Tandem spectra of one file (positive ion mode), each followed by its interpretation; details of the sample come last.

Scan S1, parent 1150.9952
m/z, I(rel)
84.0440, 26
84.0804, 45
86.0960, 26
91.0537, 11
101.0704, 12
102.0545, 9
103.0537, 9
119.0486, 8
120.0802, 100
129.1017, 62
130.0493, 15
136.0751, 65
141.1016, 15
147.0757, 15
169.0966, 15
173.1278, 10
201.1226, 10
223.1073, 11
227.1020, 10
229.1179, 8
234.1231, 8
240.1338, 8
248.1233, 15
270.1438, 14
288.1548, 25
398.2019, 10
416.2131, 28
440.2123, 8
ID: By mass alone: 173.1278 C8H17N2O2+, 169.0966 C8H13N2O2+, 147.0757 C5H11N2O3+, 141.1016 C7H13N2O+, 136.0751 C8H10NO+, 130.0493 C5H8NO3+, 129.1017 C6H13N2O+, 120.0802 C8H10N+, 103.0537 C8H7+, 102.0545 C4H8NO2+, 101.0704 C4H9N2O+, 91.0537 C7H7+, 86.0960 C5H12N+, 84.0804 C5H10N+, 84.0440 C4H6NO+. Often a marker: 136.0751 (tyrosine immonium), 120.0802 (phenylalanine immonium), 86.0960 (leucine or isoleucine immonium); isomers are possible. No confident formula. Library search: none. The spectrum may be mixed. It comes off at 8.2 min. Energy setting: 35.

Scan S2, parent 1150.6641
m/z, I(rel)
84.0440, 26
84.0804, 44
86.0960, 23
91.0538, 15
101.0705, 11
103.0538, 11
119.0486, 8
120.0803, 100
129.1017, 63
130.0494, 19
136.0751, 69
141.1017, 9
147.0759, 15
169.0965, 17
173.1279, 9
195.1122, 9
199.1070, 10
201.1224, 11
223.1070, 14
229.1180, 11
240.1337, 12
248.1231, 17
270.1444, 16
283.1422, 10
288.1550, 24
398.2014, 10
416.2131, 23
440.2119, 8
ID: By mass alone: 173.1279 C8H17N2O2+, 169.0965 C8H13N2O2+, 147.0759 C5H11N2O3+, 141.1017 C7H13N2O+, 136.0751 C8H10NO+, 130.0494 C5H8NO3+, 129.1017 C6H13N2O+, 120.0803 C8H10N+, 103.0538 C8H7+, 101.0705 C4H9N2O+, 91.0538 C7H7+, 86.0960 C5H12N+, 84.0804 C5H10N+, 84.0440 C4H6NO+. Often a marker: 136.0751 (tyrosine immonium), 120.0803 (phenylalanine immonium), 91.0538 (benzyl or tropylium); isomers are possible. No confident formula. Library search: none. It comes off at 8.2 min. Energy setting: 35.

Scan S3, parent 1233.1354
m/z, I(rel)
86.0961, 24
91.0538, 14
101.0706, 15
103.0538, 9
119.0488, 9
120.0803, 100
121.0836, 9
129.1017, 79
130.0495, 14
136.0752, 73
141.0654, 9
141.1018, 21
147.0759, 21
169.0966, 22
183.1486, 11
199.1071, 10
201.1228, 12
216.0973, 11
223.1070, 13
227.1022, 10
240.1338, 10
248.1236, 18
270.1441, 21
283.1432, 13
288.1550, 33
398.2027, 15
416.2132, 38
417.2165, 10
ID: By mass alone: 169.0966 C8H13N2O2+, 147.0759 C5H11N2O3+, 141.1018 C7H13N2O+, 141.0654 C6H9N2O2+, 136.0752 C8H10NO+, 130.0495 C5H8NO3+, 129.1017 C6H13N2O+, 120.0803 C8H10N+, 103.0538 C8H7+, 101.0706 C4H9N2O+, 91.0538 C7H7+, 86.0961 C5H12N+. Often a marker: 136.0752 (tyrosine immonium), 120.0803 (phenylalanine immonium), 86.0961 (leucine or isoleucine immonium); isomers are possible. No confident formula. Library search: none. The spectrum may be mixed. It comes off at 8.2 min. Energy setting: 35.

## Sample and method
Organism: Homo sapiens
Acquired on: Thermo Orbitrap Fusion Lumos Tribrid
Study design: Bone marrow serum from leukemia patients 28 days after CD19 CAR T cell therapy was profiled by untargeted metabolomics. The design compares long-term with short-term responders to find immunometabolic determinants of lasting response.
Treatment: CD19 CAR T cell therapy
Method: reversed-phase positive
Clinical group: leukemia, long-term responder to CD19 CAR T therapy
Time: day 28 after CAR T infusion
Material: bone marrow serum
Data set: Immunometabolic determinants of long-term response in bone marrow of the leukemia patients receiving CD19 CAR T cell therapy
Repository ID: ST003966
